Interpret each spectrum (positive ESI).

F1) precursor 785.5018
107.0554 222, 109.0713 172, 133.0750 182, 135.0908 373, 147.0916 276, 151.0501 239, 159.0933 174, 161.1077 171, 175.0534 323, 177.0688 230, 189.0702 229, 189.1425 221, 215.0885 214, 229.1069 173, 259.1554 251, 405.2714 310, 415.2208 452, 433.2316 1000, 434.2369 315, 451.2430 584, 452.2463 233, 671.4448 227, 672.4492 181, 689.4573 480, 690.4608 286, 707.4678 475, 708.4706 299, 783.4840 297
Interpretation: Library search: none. No confident formula. By mass alone: 161.1077 C10H13N2+, 147.0916 C9H11N2+. Retention time: 356 s.

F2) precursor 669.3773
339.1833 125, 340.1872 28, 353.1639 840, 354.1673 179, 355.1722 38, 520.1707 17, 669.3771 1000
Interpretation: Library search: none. Ranked ion formulas (unconfirmed): C37H53N2O9+ (score 0.08, explains 61%). Retention time: 357 s.

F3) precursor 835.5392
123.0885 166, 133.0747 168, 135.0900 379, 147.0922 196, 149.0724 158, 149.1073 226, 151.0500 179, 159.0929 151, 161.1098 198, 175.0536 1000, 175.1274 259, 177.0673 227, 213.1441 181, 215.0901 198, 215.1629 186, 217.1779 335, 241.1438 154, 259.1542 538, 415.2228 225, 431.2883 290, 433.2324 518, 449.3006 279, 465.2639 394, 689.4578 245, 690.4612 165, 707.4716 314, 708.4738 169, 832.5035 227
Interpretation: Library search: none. No confident formula. By mass alone: 149.1073 C9H13N2+, 147.0922 C9H11N2+. Retention time: 365 s.

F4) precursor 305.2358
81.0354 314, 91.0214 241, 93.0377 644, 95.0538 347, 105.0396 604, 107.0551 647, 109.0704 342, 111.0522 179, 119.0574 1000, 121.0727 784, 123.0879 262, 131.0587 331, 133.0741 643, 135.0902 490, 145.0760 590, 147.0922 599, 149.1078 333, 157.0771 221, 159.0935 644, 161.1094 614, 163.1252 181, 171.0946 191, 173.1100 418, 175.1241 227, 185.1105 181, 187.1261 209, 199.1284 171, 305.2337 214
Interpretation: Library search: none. No confident formula. By mass alone: 149.1078 C9H13N2+, 147.0922 C9H11N2+. Retention time: 366 s.

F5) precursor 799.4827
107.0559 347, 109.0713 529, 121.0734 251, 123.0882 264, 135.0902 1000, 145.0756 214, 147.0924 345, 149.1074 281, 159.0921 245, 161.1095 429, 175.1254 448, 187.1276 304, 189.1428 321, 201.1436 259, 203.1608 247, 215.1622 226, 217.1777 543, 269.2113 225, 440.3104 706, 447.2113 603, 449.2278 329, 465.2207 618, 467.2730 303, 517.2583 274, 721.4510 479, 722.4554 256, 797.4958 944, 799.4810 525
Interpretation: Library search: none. No confident formula. By mass alone: 159.0921 C10H11N2+, 149.1074 C9H13N2+, 145.0756 C9H9N2+. Often a marker: 159.0921 (tryptophan immonium); isomers are possible. Retention time: 419 s.

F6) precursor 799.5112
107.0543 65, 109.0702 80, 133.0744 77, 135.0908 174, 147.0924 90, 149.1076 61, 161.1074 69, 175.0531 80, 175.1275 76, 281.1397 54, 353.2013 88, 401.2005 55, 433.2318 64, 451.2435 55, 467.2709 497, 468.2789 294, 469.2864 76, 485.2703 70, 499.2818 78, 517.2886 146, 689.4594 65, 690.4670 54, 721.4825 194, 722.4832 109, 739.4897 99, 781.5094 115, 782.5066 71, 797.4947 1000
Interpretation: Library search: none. No confident formula. By mass alone: 161.1074 C10H13N2+, 149.1076 C9H13N2+. Retention time: 424 s.

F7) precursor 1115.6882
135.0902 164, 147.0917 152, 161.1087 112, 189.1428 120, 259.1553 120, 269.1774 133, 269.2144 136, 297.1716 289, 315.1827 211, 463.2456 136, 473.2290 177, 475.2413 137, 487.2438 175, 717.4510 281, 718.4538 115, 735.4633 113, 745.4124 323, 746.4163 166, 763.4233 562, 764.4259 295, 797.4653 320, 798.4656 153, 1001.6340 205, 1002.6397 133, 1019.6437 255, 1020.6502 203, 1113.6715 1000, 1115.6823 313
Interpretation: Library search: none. No confident formula. By mass alone: 147.0917 C9H11N2+. Retention time: 472 s.

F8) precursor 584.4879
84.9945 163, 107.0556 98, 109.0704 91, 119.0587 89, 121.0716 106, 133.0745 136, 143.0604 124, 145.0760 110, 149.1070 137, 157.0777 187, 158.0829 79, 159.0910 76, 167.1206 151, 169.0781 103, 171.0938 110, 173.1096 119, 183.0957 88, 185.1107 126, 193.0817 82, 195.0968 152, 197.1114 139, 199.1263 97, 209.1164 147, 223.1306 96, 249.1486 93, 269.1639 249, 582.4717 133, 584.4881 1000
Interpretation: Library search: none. No confident formula. By mass alone: 149.1070 C9H13N2+, 145.0760 C9H9N2+, 143.0604 C9H7N2+. Retention time: 505 s.

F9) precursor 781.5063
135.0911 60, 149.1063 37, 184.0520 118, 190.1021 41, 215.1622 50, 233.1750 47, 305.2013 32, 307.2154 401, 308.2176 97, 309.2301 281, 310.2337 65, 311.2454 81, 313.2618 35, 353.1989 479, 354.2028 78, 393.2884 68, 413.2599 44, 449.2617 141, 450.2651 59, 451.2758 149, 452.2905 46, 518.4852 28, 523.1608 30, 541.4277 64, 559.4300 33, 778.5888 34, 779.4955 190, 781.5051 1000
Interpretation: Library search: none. No confident formula. By mass alone: 135.0911 C8H11N2+. Retention time: 526 s.

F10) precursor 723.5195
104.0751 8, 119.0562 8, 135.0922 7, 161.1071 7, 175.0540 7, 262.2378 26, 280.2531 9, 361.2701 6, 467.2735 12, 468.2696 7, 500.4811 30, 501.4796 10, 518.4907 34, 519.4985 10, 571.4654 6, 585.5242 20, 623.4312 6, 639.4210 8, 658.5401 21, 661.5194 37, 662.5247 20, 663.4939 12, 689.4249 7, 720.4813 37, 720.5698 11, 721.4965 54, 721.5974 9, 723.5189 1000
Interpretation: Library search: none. No confident formula. By mass alone: 161.1071 C10H13N2+, 135.0922 C8H11N2+. Retention time: 538 s.

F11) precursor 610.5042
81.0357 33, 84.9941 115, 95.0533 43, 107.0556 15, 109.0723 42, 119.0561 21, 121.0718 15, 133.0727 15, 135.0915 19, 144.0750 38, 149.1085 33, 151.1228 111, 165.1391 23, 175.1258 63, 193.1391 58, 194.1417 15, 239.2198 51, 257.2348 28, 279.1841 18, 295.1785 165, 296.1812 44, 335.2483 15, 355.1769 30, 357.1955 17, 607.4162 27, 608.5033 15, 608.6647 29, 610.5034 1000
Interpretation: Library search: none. No confident formula. By mass alone: 165.1391 C10H17N2+, 151.1228 C9H15N2+, 135.0915 C8H11N2+. Retention time: 540 s.

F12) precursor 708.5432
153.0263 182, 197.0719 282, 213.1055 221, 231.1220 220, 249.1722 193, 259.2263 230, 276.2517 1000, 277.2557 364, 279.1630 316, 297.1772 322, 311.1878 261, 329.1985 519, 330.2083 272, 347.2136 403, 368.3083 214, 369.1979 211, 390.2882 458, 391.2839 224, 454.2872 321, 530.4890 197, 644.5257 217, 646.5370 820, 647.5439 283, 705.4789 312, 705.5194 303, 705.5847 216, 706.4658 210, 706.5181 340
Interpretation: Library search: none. No confident formula. Losses from the precursor: CH2O2 + H2O to 644.5257. Retention time: 557 s.

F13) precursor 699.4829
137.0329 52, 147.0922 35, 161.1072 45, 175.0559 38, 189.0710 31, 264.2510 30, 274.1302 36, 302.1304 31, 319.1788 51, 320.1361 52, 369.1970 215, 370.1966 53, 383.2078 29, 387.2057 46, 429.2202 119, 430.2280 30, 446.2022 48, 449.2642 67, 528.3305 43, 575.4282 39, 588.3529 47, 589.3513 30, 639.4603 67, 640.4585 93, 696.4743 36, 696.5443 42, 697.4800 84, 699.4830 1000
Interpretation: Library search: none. No confident formula. Losses from the precursor: C2H4O2 to 639.4603. By mass alone: 161.1072 C10H13N2+, 147.0922 C9H11N2+. Retention time: 573 s.

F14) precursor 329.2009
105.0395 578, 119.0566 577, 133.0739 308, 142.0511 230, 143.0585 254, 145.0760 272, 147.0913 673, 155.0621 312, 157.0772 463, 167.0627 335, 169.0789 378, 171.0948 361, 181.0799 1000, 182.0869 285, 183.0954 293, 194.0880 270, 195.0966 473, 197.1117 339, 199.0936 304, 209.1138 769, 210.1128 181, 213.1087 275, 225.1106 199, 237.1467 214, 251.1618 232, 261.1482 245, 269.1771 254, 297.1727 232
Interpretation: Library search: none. No confident formula. By mass alone: 147.0913 C9H11N2+, 145.0760 C9H9N2+. Retention time: 628 s.

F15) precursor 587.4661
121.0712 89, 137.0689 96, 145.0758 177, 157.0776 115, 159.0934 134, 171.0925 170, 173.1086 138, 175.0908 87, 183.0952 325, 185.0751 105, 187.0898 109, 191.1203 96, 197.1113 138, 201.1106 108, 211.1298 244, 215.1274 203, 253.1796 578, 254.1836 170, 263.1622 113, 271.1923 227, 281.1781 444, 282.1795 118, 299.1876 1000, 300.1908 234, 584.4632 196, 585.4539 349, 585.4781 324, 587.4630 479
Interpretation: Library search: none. No confident formula. By mass alone: 145.0758 C9H9N2+. Retention time: 631 s.

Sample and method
Organism: Sarcophyton glaucum
MS platform: maXis
Study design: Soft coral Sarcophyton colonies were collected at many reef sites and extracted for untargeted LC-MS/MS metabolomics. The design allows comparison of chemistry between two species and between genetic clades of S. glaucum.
This injection: material: soft coral tissue, dried; genotype: clade F; method: C18 reverse phase, ESI positive, maXis; extract: dichloromethane-methanol (1:1); latitude and longitude as deposited: 7.27 N, 134.53 E
Data set: Sarcophyton coral samples from Palau
